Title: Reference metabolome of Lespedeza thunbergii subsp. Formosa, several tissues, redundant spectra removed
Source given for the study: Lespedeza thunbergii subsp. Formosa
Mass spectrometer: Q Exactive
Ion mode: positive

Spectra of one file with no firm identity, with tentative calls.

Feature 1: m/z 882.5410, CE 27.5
++++ above 50% of base peak: [523.3990 [C31H55O6+], 313.2734 [C19H37O3+], 285.1695 [C15H25O5+], 267.1589 [C15H23O4+], 81.0705 [C6H9+]]
+++ 15-50%: [147.1167 [C11H15+], 165.1274 [C11H17O+], 123.1170 [C9H15+], 95.0860 [C7H11+], 105.0702 [C8H9+], 67.0550 [C5H7+], 71.0863 [C5H11+], 119.0857 [C9H11+]]
++ 4-15%: [85.1018 [C6H13+], 91.0547 [C7H7+], 83.0861 [C6H11+], 121.1014 [C9H13+], 69.0707 [C5H9+]]
Annotation: Ion C43H80NO17+, likely [M+NH4]+ of C43H76O17; structure open. Confidence 0.81.

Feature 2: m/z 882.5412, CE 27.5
++++ above 50% of base peak: [523.3992 [C31H55O6+], 313.2735 [C19H37O3+]]
+++ 15-50%: [285.1694 [C15H25O5+], 81.0341 [C5H5O+], 211.1328 [C12H19O3+], 193.1223 [C12H17O2+], 85.0290 [C4H5O2+], 81.0705 [C6H9+], 505.3885 [C31H53O5+], 71.0863 [C5H11+]]
++ 4-15%: [95.0860 [C7H11+], 83.0861 [C6H11+], 267.1588 [C15H23O4+], 91.0547 [C7H7+], 67.0550 [C5H7+], 95.0496 [C6H7O+], 85.1018 [C6H13+], 79.0549 [C6H7+]]
Annotation: Ion C43H80NO17+, likely [M+NH4]+ of C43H76O17; structure open. Confidence 0.81.

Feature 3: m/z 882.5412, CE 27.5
++++ above 50% of base peak: [523.3992 [C31H55O6+], 285.1695 [C15H25O5+], 313.2735 [C19H37O3+]]
+++ 15-50%: [211.1327 [C12H19O3+], 81.0341 [C5H5O+], 193.1224 [C12H17O2+], 85.0290 [C4H5O2+], 81.0705 [C6H9+], 83.0861 [C6H11+]]
++ 4-15%: [267.1590 [C15H23O4+], 95.0861 [C7H11+], 505.3885 [C31H53O5+], 71.0863 [C5H11+], 91.0548 [C7H7+], 67.0550 [C5H7+], 95.0496 [C6H7O+], 105.0703 [C8H9+], 79.0549 [C6H7+]]
Annotation: Ion C43H80NO17+, likely [M+NH4]+ of C43H76O17; structure open. Confidence 0.81.

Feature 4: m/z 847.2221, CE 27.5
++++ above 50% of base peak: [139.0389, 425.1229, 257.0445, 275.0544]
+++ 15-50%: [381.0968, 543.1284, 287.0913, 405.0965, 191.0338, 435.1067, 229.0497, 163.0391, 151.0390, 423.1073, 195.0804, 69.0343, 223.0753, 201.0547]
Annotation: Small ions: 139.0389 C7H7O3+. Formula: undetermined. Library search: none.

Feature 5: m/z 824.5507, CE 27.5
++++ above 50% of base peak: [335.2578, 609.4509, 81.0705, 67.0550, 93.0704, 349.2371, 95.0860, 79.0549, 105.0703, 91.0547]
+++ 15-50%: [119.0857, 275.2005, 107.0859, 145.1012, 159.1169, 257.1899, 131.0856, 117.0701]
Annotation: Small ions: 159.1169 C12H15+, 145.1012 C11H13+, 131.0856 C10H11+, 119.0857 C9H11+, 117.0701 C9H9+, 107.0859 C8H11+, 105.0703 C8H9+, 95.0860 C7H11+, 93.0704 C7H9+, 91.0547 C7H7+, 81.0705 C6H9+, 79.0549 C6H7+. Formula: undetermined. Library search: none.

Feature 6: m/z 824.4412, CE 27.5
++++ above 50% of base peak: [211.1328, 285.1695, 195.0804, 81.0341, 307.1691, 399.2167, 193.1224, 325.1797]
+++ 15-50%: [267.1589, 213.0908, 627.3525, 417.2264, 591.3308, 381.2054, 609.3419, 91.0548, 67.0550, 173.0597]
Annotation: Small ions: 91.0548 C7H7+, 81.0341 C5H5O+. Formula: undetermined. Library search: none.

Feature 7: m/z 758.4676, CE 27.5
++++ above 50% of base peak: [285.1696 [C15H25O5+], 81.0705 [C6H9+], 91.0547 [C7H7+], 93.0704 [C7H9+], 211.1328 [C12H19O3+], 79.0549 [C6H7+], 67.0550 [C5H7+], 351.2528 [C21H35O4+], 105.0703 [C8H9+], 561.3785 [C33H53O7+], 81.0341 [C5H5O+], 119.0857 [C9H11+], 95.0860 [C7H11+], 193.1224 [C12H17O2+], 133.1012 [C10H13+], 107.0859 [C8H11+]]
+++ 15-50%: [147.1168 [C11H15+], 259.2057 [C18H27O+]]
Annotation: Ion C39H68NO13+, likely [M+NH4]+ of C39H64O13; structure open. Confidence 0.80.

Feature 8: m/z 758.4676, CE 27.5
++++ above 50% of base peak: [543.3671, 91.0547 [C7H7+], 285.1696 [C15H25O5+], 105.0702 [C8H9+], 81.0341 [C5H5O+], 93.0703 [C7H9+], 333.2422 [C21H33O3+], 79.0548 [C6H7+], 119.0857 [C9H11+], 259.2053 [C18H27O+], 67.0550 [C5H7+], 81.0705 [C6H9+], 211.1324 [C12H19O3+], 133.1012 [C10H13+], 193.1221 [C12H17O2+], 147.1166 [C11H15+]]
+++ 15-50%: [131.0856 [C10H11+], 95.0860 [C7H11+]]
Annotation: Ion C39H68NO13+, likely [M+NH4]+ of C39H64O13; structure open. Confidence 0.81.

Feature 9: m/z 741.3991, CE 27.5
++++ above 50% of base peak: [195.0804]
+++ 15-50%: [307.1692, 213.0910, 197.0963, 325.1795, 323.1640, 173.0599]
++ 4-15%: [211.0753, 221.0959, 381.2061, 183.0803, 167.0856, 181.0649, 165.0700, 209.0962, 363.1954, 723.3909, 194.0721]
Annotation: Losses from the precursor: H2O to 723.3909. Tentative formulas, best first: C45H57O9+, score 0.79; C33H61N2O16+, score 0.12. If right, neutral C45H56O9, [M+H]+. If C45H57O9+: assigned ions: 723.3909 C45H55O8+, 381.2061 C24H29O4+, 363.1954 C24H27O3+, 325.1795 C21H25O3+, 323.1640 C21H23O3+, 307.1692 C21H23O2+, 221.0959 C16H13O+, 213.0910 C14H13O2+, 211.0753 C14H11O2+, 209.0962 C15H13O+, 197.0963 C14H13O+, 195.0804 C14H11O+, 183.0803 C13H11O+, 181.0649 C13H9O+, 173.0599 C11H9O2+, 167.0856 C13H11+, 165.0700 C13H9+. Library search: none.

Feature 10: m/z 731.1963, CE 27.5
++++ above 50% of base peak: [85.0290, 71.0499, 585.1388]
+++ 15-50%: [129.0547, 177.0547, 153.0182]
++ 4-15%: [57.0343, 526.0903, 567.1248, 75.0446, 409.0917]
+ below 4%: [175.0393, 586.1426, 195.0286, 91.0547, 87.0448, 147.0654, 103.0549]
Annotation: Losses from the precursor: C6H10O4 to 585.1388. Small ions: 129.0547 C6H9O3+, 85.0290 C4H5O2+. Formula: undetermined. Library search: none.

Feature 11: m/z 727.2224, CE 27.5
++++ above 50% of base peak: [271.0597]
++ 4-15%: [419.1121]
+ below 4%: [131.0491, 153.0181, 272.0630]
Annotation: Tentative formulas, best first: C36H39O16+, score 0.87. If right, neutral C36H38O16, [M+H]+. If C36H39O16+: fragments: 419.1121 C24H19O7+, 271.0597 C15H11O5+. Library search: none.

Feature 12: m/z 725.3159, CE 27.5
++++ above 50% of base peak: [303.0495 [C15H11O7+]]
++ 4-15%: [81.0705 [C6H9+], 79.0548 [C6H7+], 67.0549 [C5H7+], 93.0703 [C7H9+], 229.0493 [C13H9O4+]]
+ below 4%: [153.0180, 95.0860, 137.0232, 91.0547, 304.0533, 107.0858, 257.0442, 105.0702, 121.1014]
Annotation: Likely CCC=CCC=CCC=CCCCCCCCC(=O)OCC1OC(Oc2c(-c3ccc(O)c(O)c3)oc3cc(O)cc(O)c3c2=O)C(O)C(O)C1O or a close isomer (C39H48O13, [M+H]+). Confidence 0.74.
Ranked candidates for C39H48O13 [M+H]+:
CCC=CCC=CCC=CCCCCCCCC(=O)OCC1OC(Oc2c(-c3ccc(O)c(O)c3)oc3cc(O)cc(O)c3c2=O)C(O)C(O)C1O (0.74)
something else (0.26)

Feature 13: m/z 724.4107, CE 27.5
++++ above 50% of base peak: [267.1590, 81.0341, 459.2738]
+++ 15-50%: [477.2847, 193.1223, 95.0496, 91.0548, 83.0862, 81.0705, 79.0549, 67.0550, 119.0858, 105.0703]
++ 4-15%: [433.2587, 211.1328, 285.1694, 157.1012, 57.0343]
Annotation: Small ions: 157.1012 C12H13+, 119.0858 C9H11+, 105.0703 C8H9+, 95.0496 C6H7O+, 91.0548 C7H7+, 83.0862 C6H11+, 81.0705 C6H9+, 81.0341 C5H5O+, 79.0549 C6H7+. Formula: undetermined. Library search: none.

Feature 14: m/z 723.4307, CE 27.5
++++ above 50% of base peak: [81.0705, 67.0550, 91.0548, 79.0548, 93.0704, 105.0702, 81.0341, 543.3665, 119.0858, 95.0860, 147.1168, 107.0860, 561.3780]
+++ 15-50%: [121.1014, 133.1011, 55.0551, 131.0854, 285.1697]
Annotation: Losses from the precursor: C6H10O5 to 561.3780, C6H12O6 to 543.3665. Small ions: 147.1168 C11H15+, 133.1011 C10H13+, 131.0854 C10H11+, 121.1014 C9H13+, 119.0858 C9H11+, 107.0860 C8H11+, 105.0702 C8H9+, 95.0860 C7H11+, 93.0704 C7H9+, 91.0548 C7H7+, 81.0705 C6H9+, 81.0341 C5H5O+, 79.0548 C6H7+. Formula: undetermined. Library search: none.

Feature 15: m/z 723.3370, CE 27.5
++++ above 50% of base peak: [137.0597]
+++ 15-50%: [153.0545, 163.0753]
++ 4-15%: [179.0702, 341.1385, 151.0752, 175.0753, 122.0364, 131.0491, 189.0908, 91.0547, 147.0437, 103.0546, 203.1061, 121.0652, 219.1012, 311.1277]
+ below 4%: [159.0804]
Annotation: Tentative formulas, best first: C40H51O12+, score 0.77. If right, neutral C40H50O12, [M+H]+. If C40H51O12+: fragments: 341.1385 C20H21O5+, 311.1277 C19H19O4+, 219.1012 C13H15O3+, 203.1061 C13H15O2+, 189.0908 C12H13O2+, 179.0702 C10H11O3+, 175.0753 C11H11O2+, 163.0753 C10H11O2+, 153.0545 C8H9O3+, 151.0752 C9H11O2+, 147.0437 C9H7O2+, 137.0597 C8H9O2+, 131.0491 C9H7O+, 121.0652 C8H9O+, 103.0546 C8H7+, 91.0547 C7H7+. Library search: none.

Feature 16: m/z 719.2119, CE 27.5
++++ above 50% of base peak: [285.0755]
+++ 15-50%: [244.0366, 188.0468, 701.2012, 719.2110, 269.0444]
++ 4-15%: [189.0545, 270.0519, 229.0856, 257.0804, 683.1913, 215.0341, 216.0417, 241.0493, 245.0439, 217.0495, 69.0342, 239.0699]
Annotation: Losses from the precursor: H2O to 701.2012. Tentative formulas, best first: C41H35O12+, score 0.89. If right, neutral C41H34O12, [M+H]+. If C41H35O12+: fragments: 701.2012 C41H33O11+, 683.1913 C41H31O10+, 285.0755 C16H13O5+, 269.0444 C15H9O5+, 257.0804 C15H13O4+, 245.0439 C13H9O5+, 241.0493 C14H9O4+, 239.0699 C15H11O3+, 229.0856 C14H13O3+, 217.0495 C12H9O4+, 215.0341 C12H7O4+, 189.0545 C11H9O3+, 69.0342 C4H5O+. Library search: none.

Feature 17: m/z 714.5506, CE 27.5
++++ above 50% of base peak: [262.2527 [C18H32N+]]
+++ 15-50%: [516.4769 [C34H62NO2+], 534.4876 [C34H64NO3+], 94.0656 [C6H8N+]]
++ 4-15%: [67.0550 [C5H7+], 81.0704 [C6H9+], 93.0703 [C7H9+], 95.0860 [C7H11+], 79.0548 [C6H7+], 69.0706 [C5H9+], 91.0547 [C7H7+], 95.0733, 504.4772 [C33H62NO2+], 696.5385, 250.2527 [C17H32N+], 55.0551 [C4H7+], 280.2629 [C18H34NO+], 518.4928 [C34H64NO2+]]
Annotation: A weak lead: HexCer 34:2;O3, C40H75NO9, [M+H]+. Confidence 0.61.

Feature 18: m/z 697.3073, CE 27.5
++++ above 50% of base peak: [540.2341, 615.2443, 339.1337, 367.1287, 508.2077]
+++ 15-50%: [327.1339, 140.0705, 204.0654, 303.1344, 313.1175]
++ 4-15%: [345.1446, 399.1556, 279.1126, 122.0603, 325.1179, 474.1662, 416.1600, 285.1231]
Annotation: Small ions: 140.0705 C7H10NO2+, 122.0603 C7H8NO+. Formula: undetermined. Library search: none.

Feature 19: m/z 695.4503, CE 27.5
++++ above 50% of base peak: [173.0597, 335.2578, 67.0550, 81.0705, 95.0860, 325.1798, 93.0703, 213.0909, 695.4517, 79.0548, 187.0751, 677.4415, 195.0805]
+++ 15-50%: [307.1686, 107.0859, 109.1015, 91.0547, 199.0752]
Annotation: Losses from the precursor: H2O to 677.4415. Small ions: 109.1015 C8H13+, 107.0859 C8H11+, 95.0860 C7H11+, 93.0703 C7H9+, 91.0547 C7H7+, 81.0705 C6H9+, 79.0548 C6H7+. Formula: undetermined. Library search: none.

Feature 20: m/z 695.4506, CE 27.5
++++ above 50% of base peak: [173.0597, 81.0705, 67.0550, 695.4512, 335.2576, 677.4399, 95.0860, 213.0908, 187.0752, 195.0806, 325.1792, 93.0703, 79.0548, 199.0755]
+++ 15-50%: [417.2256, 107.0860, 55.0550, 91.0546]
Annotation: Losses from the precursor: H2O to 677.4399. Small ions: 107.0860 C8H11+, 95.0860 C7H11+, 93.0703 C7H9+, 91.0546 C7H7+, 81.0705 C6H9+, 79.0548 C6H7+. Formula: undetermined. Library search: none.

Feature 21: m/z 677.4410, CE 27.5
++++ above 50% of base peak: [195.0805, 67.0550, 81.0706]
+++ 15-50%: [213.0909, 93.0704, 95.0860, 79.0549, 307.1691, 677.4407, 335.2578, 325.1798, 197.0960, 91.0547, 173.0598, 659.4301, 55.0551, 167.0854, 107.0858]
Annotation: Losses from the precursor: H2O to 659.4301. Small ions: 107.0858 C8H11+, 95.0860 C7H11+, 93.0704 C7H9+, 91.0547 C7H7+, 81.0706 C6H9+, 79.0549 C6H7+. Formula: undetermined. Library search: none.

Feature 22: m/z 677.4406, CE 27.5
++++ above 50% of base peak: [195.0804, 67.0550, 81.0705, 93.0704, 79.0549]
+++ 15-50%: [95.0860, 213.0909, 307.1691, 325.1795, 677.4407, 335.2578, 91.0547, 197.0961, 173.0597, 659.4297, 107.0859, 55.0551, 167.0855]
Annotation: Losses from the precursor: H2O to 659.4297. Small ions: 107.0859 C8H11+, 95.0860 C7H11+, 93.0704 C7H9+, 91.0547 C7H7+, 81.0705 C6H9+, 79.0549 C6H7+. Formula: undetermined. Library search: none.

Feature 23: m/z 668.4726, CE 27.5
++++ above 50% of base peak: [175.1481 [C13H19+], 193.1587 [C13H21O+], 133.1012 [C10H13+], 119.0857 [C9H11+], 95.0860 [C7H11+]]
+++ 15-50%: [137.0961 [C9H13O+], 105.0702 [C8H9+], 135.1168 [C10H15+], 107.0859 [C8H11+], 93.0704 [C7H9+], 81.0705 [C6H9+], 67.0550 [C5H7+], 109.1015 [C8H13+], 121.1013 [C9H13+], 79.0549 [C6H7+], 91.0547 [C7H7+]]
++ 4-15%: [55.0551 [C4H7+], 83.0498 [C5H7O+]]
Annotation: Best ion formula, uncertain: C37H66NO9+. Confidence 0.63.

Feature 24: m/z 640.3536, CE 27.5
++++ above 50% of base peak: [321.2422 [C20H33O3+], 339.2527 [C20H35O4+]]
+++ 15-50%: [109.1015 [C8H13+], 357.2636 [C20H37O5+], 81.0705 [C6H9+], 69.0706 [C5H9+], 95.0860 [C7H11+], 107.0859 [C8H11+], 93.0704 [C7H9+], 303.2317 [C20H31O2+], 85.0290 [C4H5O2+], 153.1274 [C10H17O+], 121.1013 [C9H13+], 135.1169 [C10H15+], 123.1170 [C9H15+], 137.0961 [C9H13O+], 69.0343 [C4H5O+]]
++ 4-15%: [67.0550 [C5H7+]]
Annotation: Ion C29H54NO14+, likely [M+NH4]+ of C29H50O14; structure open. Confidence 0.86.

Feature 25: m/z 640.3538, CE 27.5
++++ above 50% of base peak: [321.2422 [C20H33O3+], 339.2529 [C20H35O4+]]
+++ 15-50%: [357.2633 [C20H37O5+], 109.1015 [C8H13+], 81.0705 [C6H9+], 107.0859 [C8H11+], 95.0860 [C7H11+], 69.0706 [C5H9+], 93.0704 [C7H9+], 303.2318 [C20H31O2+], 85.0290 [C4H5O2+], 121.1013 [C9H13+], 135.1170 [C10H15+], 153.1274 [C10H17O+], 137.0961 [C9H13O+]]
++ 4-15%: [123.1170 [C9H15+], 69.0342 [C4H5O+], 67.0550 [C5H7+]]
Annotation: Ion C29H54NO14+, likely [M+NH4]+ of C29H50O14; structure open. Confidence 0.86.
